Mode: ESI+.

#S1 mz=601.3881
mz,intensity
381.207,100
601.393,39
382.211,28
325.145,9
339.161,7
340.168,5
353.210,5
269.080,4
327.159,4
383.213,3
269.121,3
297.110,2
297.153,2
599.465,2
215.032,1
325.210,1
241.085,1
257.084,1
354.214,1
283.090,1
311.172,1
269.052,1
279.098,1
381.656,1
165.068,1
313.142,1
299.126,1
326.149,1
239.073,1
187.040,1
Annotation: Best ion formula, uncertain: C39H53O5+. Estimated probability 0.53. tR 702 s.
Assigned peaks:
- 269.080: C16H13O4+
- 325.145: C20H21O4+
- 339.161: C21H23O4+
- 353.210: C23H29O3+
- 381.207: C24H29O4+
- 601.393: C39H53O5+ (precursor)

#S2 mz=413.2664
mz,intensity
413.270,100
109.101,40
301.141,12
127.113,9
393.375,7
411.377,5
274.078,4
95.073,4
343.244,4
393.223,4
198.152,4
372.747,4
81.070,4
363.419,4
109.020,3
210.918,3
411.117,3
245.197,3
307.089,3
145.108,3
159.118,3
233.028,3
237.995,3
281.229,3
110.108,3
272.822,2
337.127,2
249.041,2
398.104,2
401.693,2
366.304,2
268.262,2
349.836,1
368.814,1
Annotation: Best ion formula, uncertain: C24H38NaO4+. Estimated probability 0.68. tR 685 s.
Assigned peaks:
- 81.070: C6H9+
- 127.113: C8H15O+
- 159.118: C12H15+
- 281.229: C21H29+
- 301.141: C16H22NaO4+
- 413.270: C24H38NaO4+ (precursor)
Candidates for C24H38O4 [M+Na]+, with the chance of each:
- Diisooctyl phthalate, CC(C)CCCCCOC(=O)c1ccccc1C(=O)OCCCCCC(C)C: 0.10
- none of these: 0.90

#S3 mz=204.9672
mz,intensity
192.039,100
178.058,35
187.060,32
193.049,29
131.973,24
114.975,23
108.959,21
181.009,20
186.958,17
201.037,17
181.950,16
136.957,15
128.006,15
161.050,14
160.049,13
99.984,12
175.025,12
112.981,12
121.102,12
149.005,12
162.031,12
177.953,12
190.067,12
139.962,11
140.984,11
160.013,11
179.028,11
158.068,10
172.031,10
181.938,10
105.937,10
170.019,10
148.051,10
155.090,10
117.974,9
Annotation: Precursor loses H2O to 186.958. Formula: undetermined. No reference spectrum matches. tR 890 s.

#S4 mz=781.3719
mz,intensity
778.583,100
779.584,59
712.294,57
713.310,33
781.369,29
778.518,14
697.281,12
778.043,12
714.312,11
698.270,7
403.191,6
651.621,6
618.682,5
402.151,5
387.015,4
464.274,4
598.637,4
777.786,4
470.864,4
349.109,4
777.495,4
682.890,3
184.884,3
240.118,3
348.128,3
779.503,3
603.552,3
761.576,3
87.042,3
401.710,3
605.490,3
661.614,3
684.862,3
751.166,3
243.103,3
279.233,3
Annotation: Ion formula C48H54NaO8+; adduct and structure open. A better scan would help confirm this. Some main peaks are unassigned, so the spectrum may be mixed. tR 767 s.

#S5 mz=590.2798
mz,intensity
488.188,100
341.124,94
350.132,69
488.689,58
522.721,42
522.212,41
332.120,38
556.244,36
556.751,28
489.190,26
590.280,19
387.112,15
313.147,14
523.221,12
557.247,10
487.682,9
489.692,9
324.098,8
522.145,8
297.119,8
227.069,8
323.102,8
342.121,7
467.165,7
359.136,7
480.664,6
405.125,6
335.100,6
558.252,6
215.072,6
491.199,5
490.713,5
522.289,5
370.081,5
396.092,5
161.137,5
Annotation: Ranked ion formulas (unconfirmed): C27H44NO13+ (67% of fragment height). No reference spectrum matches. tR 561 s.

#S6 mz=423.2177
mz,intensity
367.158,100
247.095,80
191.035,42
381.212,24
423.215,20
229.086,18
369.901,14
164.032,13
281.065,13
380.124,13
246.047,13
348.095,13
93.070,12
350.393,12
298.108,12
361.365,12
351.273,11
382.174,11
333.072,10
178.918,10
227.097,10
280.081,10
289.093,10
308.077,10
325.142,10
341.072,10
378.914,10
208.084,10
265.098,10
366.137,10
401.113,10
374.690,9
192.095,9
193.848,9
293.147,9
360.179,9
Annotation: Precursor loses C4H8 to 367.158. Low-mass fragments fit 93.070 C7H9+. Formula: undetermined. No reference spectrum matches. tR 545 s.

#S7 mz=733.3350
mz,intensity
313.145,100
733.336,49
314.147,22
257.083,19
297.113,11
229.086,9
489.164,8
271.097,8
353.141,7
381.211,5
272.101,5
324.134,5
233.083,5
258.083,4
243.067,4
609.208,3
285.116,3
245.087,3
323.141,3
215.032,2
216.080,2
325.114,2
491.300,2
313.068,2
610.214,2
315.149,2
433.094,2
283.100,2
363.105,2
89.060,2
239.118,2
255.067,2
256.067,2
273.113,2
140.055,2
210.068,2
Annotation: Best ion formula, uncertain: C45H49O9+. Estimated probability 0.63. tR 637 s.
Assigned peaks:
- 229.086: C14H13O3+
- 233.083: C13H13O4+
- 243.067: C14H11O4+
- 257.083: C15H13O4+
- 271.097: C16H15O4+
- 297.113: C18H17O4+
- 313.145: C19H21O4+
- 353.141: C21H21O5+
- 381.211: C17H33O9+
- 733.336: C45H49O9+ (precursor)

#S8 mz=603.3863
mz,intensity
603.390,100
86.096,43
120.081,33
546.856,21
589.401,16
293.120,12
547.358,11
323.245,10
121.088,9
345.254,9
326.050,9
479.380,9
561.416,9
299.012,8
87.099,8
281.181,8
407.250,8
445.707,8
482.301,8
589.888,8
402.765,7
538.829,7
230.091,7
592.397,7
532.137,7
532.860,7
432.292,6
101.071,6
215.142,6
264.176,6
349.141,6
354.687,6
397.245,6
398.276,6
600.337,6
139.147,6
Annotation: Low-mass fragments fit 101.071 C4H9N2O+, 86.096 C5H12N+. Often a marker: 86.096 (leucine or isoleucine immonium); isomers are possible. Formula: undetermined. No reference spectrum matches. tR 611 s.

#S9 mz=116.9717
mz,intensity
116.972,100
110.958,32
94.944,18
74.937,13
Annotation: Reads as inorganic or metal-containing ion. Estimated probability 0.80. tR 671 s.

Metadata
Source: Citrus sinensis
Instrument: maXis 4G
Preparation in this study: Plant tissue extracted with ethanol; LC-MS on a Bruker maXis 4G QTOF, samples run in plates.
Health: Sick
Strain: Parson Brown
Hlb disease rating: 4.5
Material: Roots
Genotype: rootstock: Sour Orange
Title: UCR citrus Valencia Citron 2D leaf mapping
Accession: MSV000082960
